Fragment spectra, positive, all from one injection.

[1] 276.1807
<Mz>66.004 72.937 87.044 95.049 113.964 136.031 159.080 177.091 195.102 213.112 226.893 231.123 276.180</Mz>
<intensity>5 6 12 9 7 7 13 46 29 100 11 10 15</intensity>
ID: Ion C13H26NO5+, likely [M+NH4]+ of C13H22O5; structure open. tR 3.6 min.
Fragment ions: 276.180 C13H26NO5+ (precursor); 231.123 C11H19O5+ loss of C2H7N; 213.112 C11H17O4+ loss of C2H9NO; 195.102 C11H15O3+ loss of C2H11NO2; 177.091 C11H13O2+ loss of C2H13NO3; 159.080 C11H11O+ loss of C2H15NO4; 95.049 C6H7O+ loss of C7H19NO4; 87.044 C4H7O2+ loss of C9H19NO3

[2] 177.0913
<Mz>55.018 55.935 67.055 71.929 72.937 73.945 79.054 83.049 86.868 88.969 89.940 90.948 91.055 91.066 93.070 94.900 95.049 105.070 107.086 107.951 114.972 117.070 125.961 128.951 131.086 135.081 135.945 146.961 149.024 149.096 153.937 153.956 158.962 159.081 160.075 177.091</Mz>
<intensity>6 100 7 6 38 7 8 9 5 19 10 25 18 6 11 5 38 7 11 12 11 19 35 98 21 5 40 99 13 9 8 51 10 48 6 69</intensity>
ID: The ion is C11H13O2+. A better scan would help confirm this. Much of the strong signal is not assigned to this ion. tR 3.6 min.

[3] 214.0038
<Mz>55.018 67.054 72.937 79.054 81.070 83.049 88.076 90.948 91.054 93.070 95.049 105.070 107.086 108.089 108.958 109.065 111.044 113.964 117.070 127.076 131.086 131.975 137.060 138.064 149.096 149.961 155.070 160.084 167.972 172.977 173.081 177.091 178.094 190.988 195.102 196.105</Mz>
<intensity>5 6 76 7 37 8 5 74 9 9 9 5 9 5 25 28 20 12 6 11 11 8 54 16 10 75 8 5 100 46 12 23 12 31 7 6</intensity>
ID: Likely iron adduct ion: FeC6H10N2O3+. tR 3.7 min.

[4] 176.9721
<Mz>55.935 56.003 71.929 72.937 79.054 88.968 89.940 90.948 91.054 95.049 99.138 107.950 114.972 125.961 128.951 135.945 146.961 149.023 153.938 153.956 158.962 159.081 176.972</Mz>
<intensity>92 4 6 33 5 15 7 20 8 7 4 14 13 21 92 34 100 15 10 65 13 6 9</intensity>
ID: Reads as inorganic or metal-containing ion. tR 3.7 min.

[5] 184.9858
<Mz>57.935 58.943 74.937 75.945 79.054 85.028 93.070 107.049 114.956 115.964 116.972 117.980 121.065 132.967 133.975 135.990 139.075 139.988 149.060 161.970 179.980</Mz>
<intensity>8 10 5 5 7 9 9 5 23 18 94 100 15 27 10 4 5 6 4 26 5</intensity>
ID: Reads as inorganic or metal-containing ion. tR 3.7 min.

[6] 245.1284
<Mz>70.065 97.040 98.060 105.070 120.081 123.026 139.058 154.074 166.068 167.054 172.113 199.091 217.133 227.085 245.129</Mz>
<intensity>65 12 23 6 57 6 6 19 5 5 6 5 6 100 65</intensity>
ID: The ion is C14H17N2O2+. Likely class: Carboxylic acids and derivatives. tR 3.8 min.
Fragment ions: 245.129 C14H17N2O2+ (precursor); 217.133 C13H17N2O+ loss of CO; 172.113 C12H14N+ loss of C2H3NO2; 154.074 C7H10N2O2+•; 120.081 C8H10N+ loss of C6H7NO2; 105.070 C8H9+ loss of C6H8N2O2; 98.060 C5H8NO+ loss of C9H9NO; 97.040 C4H5N2O+ loss of C10H12O; 70.065 C4H8N+ loss of C10H9NO2

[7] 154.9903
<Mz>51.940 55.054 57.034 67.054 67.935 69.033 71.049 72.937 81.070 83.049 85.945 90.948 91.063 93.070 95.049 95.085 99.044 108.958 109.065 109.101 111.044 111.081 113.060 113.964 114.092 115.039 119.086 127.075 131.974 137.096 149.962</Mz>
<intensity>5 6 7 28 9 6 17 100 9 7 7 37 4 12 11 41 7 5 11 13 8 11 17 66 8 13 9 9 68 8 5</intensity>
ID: Likely iron adduct ion: FeC4H7N2O+. tR 3.8 min.

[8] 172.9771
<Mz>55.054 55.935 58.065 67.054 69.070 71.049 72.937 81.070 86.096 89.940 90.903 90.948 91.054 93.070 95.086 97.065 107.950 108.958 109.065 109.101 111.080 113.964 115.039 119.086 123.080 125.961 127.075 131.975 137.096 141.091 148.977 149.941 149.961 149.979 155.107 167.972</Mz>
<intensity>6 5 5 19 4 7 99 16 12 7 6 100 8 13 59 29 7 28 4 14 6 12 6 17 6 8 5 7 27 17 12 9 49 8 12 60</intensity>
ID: Likely iron adduct ion: FeC4H7NO3+. tR 3.8 min.

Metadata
Source: Mus musculus
Mass spectrometer: Q Exactive
Extract: 70% methanol
Material: blood serum
Project: BAAT knockout mouse metabolome
